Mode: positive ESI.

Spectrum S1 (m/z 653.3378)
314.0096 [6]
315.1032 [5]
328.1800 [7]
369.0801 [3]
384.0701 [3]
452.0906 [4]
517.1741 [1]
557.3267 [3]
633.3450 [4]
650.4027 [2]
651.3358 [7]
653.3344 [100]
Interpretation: Tentative composition C28H54NaO15+. This ion alone may not settle the call. Retention 179 s.

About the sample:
Source: Homo sapiens
Mass spectrometer: maXis
Preparation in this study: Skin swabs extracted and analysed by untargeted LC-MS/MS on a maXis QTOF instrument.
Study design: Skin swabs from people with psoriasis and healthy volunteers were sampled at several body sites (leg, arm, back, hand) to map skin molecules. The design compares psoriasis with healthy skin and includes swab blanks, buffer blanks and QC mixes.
Clinical group: psoriasis
Material: skin swab
Study: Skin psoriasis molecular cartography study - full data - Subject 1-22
Keywords: Skin, Psoriasis
MassIVE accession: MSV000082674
